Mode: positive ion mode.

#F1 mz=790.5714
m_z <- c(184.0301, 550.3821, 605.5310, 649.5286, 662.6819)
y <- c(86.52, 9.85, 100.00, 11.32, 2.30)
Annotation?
Ion C46H81NO7P+, likely [M+H]+ of C46H80NO7P; structure open. A better scan would help confirm this. (p = 0.78). Retention time: 1159 s.

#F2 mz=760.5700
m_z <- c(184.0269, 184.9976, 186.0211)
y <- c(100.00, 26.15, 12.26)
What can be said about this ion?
Best ion formula, uncertain: C45H78NO8+. A better scan would help confirm this. Some main peaks are unassigned, so the spectrum may be mixed. Retention time: 1167 s.

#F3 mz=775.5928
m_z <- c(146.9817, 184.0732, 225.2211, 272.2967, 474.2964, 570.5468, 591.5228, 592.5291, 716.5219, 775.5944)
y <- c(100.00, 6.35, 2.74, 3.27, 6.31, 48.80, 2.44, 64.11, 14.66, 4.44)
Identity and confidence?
Losses from the precursor: C3H9N to 716.5219. Best ion formula, uncertain: C42H84N2O8P+. A better scan would help confirm this. (p = 0.78). Retention time: 1171 s.

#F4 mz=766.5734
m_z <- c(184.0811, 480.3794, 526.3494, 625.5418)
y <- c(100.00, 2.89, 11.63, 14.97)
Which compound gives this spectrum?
Best ion formula, uncertain: C44H81NO7P+. A better scan would help confirm this. Retention time: 1183 s.

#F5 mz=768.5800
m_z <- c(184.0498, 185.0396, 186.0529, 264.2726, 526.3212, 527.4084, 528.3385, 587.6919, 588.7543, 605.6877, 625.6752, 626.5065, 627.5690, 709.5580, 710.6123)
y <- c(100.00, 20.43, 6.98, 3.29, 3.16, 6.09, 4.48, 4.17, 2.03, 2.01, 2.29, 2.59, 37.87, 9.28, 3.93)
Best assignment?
Best ion formula, uncertain: C44H81NO7P+. The selected precursor is its M+2 isotope peak. (p = 0.54). Retention time: 1195 s.

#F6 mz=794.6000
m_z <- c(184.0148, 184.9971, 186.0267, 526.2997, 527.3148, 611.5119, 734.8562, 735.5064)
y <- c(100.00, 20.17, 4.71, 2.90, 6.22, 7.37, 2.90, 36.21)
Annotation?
Tentatively the lipid PC 38:3 (C46H86NO8P, [M+H-H2O]+). A better scan would help confirm this. (p = 0.66). Retention time: 1197 s.

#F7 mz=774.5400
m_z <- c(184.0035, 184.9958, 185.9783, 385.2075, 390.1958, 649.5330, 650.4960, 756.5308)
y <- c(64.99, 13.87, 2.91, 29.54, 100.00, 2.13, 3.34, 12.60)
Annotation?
Losses from the precursor: H2O to 756.5308. Best ion formula, uncertain: C45H77NO7P+. A better scan would help confirm this. (p = 0.82). Retention time: 1200 s.

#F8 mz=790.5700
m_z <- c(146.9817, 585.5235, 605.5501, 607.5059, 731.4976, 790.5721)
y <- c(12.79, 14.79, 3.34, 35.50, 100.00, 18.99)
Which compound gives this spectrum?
Losses from the precursor: C3H9N to 731.4976. Peaks explained: 731.4976 C41H73NaO7P+, 146.9817 C2H5NaO4P+. Ion C44H82NNaO7P+, likely [M+Na]+ of C44H82NO7P; structure open. Likely class: Glycerophospholipids. (p = 0.77). Retention time: 1205 s.

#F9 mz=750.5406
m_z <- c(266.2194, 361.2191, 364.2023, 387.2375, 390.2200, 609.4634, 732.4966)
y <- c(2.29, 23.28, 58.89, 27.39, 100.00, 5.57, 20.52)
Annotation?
Best ion formula, uncertain: C43H77NO7P+. A better scan would help confirm this. (p = 0.78). Retention time: 1222 s.

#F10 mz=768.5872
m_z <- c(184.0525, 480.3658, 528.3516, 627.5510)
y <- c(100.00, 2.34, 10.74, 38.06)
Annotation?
Tentatively the lipid PC O-36:4 (C44H83NO7P, [M]+). (p = 0.57). Retention time: 1234 s.

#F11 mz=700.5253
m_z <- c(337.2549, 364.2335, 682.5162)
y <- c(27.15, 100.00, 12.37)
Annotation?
Losses from the precursor: H2O to 682.5162. Best ion formula, uncertain: C39H75NO7P+. A better scan would help confirm this. Retention time: 1236 s.

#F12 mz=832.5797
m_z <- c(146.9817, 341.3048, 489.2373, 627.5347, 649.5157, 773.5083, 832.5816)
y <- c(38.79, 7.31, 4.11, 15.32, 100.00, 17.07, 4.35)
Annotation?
Losses from the precursor: C3H9N to 773.5083. Fragments: 773.5083 C43H75NaO8P+, 146.9817 C2H5NaO4P+. Tentatively the lipid PC 38:4 (C46H84NO8P, [M+Na]+). (p = 0.50). Retention time: 1246 s.

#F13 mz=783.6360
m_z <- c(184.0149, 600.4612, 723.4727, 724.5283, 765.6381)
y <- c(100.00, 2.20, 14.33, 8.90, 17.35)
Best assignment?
Probably SM 40:3;O2, C45H87N2O6P, as [M+H]+. A better scan would help confirm this. (p = 0.86). Retention time: 1247 s.

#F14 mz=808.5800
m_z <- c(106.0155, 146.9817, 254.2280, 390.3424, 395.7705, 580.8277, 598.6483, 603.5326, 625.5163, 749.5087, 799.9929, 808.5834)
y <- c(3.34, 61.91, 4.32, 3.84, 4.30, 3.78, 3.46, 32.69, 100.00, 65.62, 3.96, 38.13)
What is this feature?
Losses from the precursor: C3H9N to 749.5087. Fragment formulas: 749.5087 C41H75NaO8P+, 146.9817 C2H5NaO4P+. Best ion formula, uncertain: C44H84NNaO8P+. Likely class: Glycerophospholipids. (p = 0.64). Retention time: 1258 s.

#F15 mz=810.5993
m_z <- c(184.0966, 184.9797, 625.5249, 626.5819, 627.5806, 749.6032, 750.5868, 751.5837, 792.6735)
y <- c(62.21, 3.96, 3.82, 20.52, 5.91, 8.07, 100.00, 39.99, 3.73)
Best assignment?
Fragment formulas: 627.5806 C39H80O3P+, 184.0966 C9H14NO3+. The ion is C46H85NO8P+. Likely class: Glycerophospholipids. (p = 0.92). Retention time: 1259 s.

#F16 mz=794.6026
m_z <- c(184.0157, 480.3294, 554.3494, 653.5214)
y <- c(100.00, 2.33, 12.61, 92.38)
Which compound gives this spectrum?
Best ion formula, uncertain: C46H85NO7P+. A better scan would help confirm this. Retention time: 1268 s.

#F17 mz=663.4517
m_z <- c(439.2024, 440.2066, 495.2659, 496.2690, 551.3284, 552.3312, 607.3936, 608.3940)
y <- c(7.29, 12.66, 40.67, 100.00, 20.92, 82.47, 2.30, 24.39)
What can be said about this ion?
Main product ions: 551.3284 C34H48O4P+, 495.2659 C30H40O4P+, 439.2024 C26H32O4P+. Likely Tris(2,4-di-tert-butylphenyl)phosphate, CC(C)(C)c1ccc(OP(=O)(Oc2ccc(C(C)(C)C)cc2C(C)(C)C)Oc2ccc(C(C)(C)C)cc2C(C)(C)C)c(C(C)(C)C)c1 (C42H63O4P, [M+H]+). Retention time: 1271 s.

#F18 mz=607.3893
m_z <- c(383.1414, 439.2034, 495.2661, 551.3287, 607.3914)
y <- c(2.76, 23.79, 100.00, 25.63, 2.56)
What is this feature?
Losses from the precursor: C4H8 to 551.3287. Peaks explained: 551.3287 C34H48O4P+, 495.2661 C30H40O4P+. Ion C38H56O4P+, likely [M+H]+ of C38H55O4P; structure open. Likely class: Organic phosphoric acids and derivatives. (p = 0.88). Retention time: 1274 s.
Chance of each structure for C38H55O4P [M+H]+: CC(C)(C)c1ccc(OP(=O)(Oc2ccc(C(C)(C)C)cc2C(C)(C)C)Oc2ccc(C(C)(C)C)cc2C(C)(C)C)cc1 (in silico): 16%; (2-tert-butylphenyl) bis(2,4-ditert-butylphenyl) phosphate, CC(C)(C)c1ccc(OP(=O)(Oc2ccccc2C(C)(C)C)Oc2ccc(C(C)(C)C)cc2C(C)(C)C)c(C(C)(C)C)c1: 4%; not listed: 80%

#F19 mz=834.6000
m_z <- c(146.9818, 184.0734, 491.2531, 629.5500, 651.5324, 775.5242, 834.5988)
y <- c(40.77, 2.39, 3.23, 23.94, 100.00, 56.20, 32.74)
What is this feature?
Main product ions: 775.5242 C43H77NaO8P+, 146.9818 C2H5NaO4P+. Best ion formula, uncertain: C46H86NNaO8P+. Likely class: Glycerophospholipids. (p = 0.59). Retention time: 1286 s.

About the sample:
Species: Homo sapiens
MS platform: LTQ Velos ETD
Run details: method: LC-MS/MS lipidomics, positive mode; material: blood plasma; clinical group: undiagnosed disease network participant (proband or relative)
Study: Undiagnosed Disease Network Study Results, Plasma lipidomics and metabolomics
